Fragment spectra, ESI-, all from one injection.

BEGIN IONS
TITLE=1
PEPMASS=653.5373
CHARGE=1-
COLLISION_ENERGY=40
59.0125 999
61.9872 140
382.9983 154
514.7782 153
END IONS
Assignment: Likely inorganic or metal-containing ion. This scan alone may not settle the call. Confidence 0.78. Retention 12.0 min.

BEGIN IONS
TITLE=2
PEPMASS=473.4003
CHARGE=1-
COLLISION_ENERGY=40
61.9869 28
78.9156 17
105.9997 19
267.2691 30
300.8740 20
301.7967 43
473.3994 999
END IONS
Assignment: Best ion formula, uncertain: C31H53O3-. This scan alone may not settle the call. Retention 12.1 min.

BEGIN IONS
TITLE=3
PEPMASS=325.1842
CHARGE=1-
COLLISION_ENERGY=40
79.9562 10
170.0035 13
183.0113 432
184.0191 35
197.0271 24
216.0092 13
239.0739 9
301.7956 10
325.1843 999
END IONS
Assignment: Tentatively 4-dodecan-6-ylbenzenesulfonic acid, CCCCCCC(CCCCC)c1ccc(S(=O)(=O)O)cc1 or a related isomer (C18H30O3S, [M-H]-). Likely class: Benzene and substituted derivatives. Confidence 0.52. Retention 12.0 min.
Peaks: 183.0113 C8H7O3S- (C10H22 lost); 197.0271 C9H9O3S- (C9H20 lost); 325.1843 precursor
Candidates for C18H30O3S [M-H]-, with the chance of each: 4-dodecan-3-ylbenzenesulfonic acid, CCCCCCCCCC(CC)c1ccc(S(=O)(=O)O)cc1 (30%); 4-dodecan-2-ylbenzenesulfonic acid, CCCCCCCCCCC(C)c1ccc(S(=O)(=O)O)cc1 (9%); 4-dodecan-6-ylbenzenesulfonic acid, CCCCCCC(CCCCC)c1ccc(S(=O)(=O)O)cc1 (3%); 4-(4,6,8-trimethylnonan-3-yl)benzenesulfonic acid, CCC(c1ccc(S(=O)(=O)O)cc1)C(C)CC(C)CC(C)C (3%); other (55%)

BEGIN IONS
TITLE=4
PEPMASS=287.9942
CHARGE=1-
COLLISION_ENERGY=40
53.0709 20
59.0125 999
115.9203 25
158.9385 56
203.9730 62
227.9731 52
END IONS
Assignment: Ranked ion formulas (unconfirmed): C8H8N3O5P2- (score 0.48, explains 69%). Retention 12.1 min.

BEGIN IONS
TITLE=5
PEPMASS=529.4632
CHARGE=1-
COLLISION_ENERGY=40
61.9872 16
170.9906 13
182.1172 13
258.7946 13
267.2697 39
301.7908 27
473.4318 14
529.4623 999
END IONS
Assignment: Best ion formula, uncertain: C35H61O3-. This scan alone may not settle the call. Retention 12.1 min.

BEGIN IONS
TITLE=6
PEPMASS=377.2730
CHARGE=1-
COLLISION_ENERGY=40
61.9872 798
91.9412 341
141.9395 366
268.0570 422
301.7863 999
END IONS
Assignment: Best ion formula, uncertain: C20H41O4S-. This ion alone may not settle the call. Some main peaks are unassigned, so the spectrum may be mixed. Retention 12.0 min.

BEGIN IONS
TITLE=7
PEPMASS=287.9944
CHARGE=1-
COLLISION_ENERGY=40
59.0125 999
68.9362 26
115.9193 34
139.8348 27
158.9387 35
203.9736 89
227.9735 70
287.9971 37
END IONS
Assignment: Ranked ion formulas (unconfirmed): C8H8N3O5P2- (score 0.39, explains 69%). Retention 12.0 min.

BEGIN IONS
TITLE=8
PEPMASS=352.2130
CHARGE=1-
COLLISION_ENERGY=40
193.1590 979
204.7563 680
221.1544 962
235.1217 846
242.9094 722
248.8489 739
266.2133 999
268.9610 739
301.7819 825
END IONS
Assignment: Best ion formula, uncertain: C19H30NO5-. Confidence 0.74. Retention 12.1 min.
Peaks: 193.1590 C13H21O- (C6H9NO4 lost); 221.1544 C14H21O2- (C5H9NO3 lost); 235.1217 C13H17NO3-•; 266.2133 C16H28NO2- (C3H2O3 lost)

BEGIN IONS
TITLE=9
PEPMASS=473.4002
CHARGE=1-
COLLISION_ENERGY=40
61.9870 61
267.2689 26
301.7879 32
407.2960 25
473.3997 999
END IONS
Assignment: Best ion formula, uncertain: C31H53O3-. This scan alone may not settle the call. Retention 12.0 min.

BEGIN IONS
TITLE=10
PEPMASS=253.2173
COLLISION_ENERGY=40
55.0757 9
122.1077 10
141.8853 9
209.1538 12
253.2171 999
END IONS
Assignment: C16H29O2-; most likely C16H30O2 as [M-H]-. No structure assigned. Retention 12.1 min.

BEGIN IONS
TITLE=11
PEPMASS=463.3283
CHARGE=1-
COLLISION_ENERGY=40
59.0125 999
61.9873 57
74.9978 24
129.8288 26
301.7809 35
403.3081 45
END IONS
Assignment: Best ion formula, uncertain: C24H47O8-. This scan alone may not settle the call. Retention 12.0 min.

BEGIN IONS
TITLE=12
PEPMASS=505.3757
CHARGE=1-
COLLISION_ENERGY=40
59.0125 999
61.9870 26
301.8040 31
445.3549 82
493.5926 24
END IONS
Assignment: Ranked ion formulas (unconfirmed): C28H49N4O4- (score 0.47, explains 67%). Retention 12.0 min.

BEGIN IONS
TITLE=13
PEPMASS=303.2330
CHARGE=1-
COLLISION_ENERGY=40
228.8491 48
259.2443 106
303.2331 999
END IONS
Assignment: Ion formula C20H31O2-; adduct and structure open. This scan alone may not settle the call. Retention 12.1 min.

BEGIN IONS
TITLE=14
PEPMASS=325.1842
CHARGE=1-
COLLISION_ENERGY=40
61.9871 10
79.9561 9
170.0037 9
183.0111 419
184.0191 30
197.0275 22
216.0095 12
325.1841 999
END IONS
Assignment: Ion formula C18H29O3S-; adduct and structure open. This scan alone may not settle the call. Retention 12.1 min.

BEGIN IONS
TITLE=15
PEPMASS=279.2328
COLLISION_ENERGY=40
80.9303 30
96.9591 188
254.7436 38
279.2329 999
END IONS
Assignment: Best ion formula, uncertain: C18H31O2-. Retention 12.1 min.

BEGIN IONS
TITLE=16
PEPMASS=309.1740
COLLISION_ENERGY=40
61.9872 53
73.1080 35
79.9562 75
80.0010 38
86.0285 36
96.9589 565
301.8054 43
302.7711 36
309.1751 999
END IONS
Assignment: Ion formula C14H29O5S-; adduct and structure open. This scan alone may not settle the call. Retention 12.1 min.

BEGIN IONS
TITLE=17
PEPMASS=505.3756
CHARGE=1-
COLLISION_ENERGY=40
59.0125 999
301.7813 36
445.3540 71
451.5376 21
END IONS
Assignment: Ranked ion formulas (unconfirmed): C28H49N4O4- (score 0.49, explains 63%). Retention 12.1 min.

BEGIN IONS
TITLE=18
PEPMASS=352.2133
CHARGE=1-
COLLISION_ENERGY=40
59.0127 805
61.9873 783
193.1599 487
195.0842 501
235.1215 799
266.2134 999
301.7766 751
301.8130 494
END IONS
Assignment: Best ion formula, uncertain: C19H30NO5-. This scan alone may not settle the call. Retention 12.0 min.

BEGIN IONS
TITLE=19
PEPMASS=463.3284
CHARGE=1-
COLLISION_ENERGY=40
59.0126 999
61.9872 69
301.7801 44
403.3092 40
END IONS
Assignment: Best ion formula, uncertain: C24H47O8-. This scan alone may not settle the call. Retention 12.0 min.

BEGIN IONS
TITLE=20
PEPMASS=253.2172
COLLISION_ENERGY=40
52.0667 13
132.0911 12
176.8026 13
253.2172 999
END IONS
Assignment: Best ion formula, uncertain: C16H29O2-. Retention 12.0 min.

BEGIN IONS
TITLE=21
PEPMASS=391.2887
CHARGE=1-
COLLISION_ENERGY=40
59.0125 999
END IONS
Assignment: Best ion formula, uncertain: C21H43O4S-. This ion alone may not settle the call. Retention 12.0 min.

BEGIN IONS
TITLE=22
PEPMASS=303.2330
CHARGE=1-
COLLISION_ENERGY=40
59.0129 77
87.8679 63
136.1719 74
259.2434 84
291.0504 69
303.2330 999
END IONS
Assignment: C20H31O2-; most likely C20H32O2 as [M-H]-. No structure assigned. Retention 12.0 min.

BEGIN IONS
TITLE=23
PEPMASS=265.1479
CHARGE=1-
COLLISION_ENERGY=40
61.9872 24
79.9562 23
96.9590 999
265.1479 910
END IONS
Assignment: Ion formula C12H25O4S-; adduct and structure open. This scan alone may not settle the call. Retention 12.0 min.

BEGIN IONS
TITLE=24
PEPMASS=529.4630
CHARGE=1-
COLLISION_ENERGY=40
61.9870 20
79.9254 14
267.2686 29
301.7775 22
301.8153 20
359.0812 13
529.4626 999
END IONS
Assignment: Best ion formula, uncertain: C35H61O3-. Retention 12.0 min.

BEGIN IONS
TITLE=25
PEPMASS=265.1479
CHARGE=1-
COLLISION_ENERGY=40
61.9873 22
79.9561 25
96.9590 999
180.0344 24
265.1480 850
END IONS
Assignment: Ion formula C12H25O4S-; adduct and structure open. This scan alone may not settle the call. Retention 12.1 min.

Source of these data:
Instrument: Thermo Q Exactive HF hybrid Orbitrap
Study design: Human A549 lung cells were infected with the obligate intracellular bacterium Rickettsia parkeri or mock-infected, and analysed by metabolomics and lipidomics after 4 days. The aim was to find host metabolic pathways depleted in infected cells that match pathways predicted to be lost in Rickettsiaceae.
Sample: run type: blank
Data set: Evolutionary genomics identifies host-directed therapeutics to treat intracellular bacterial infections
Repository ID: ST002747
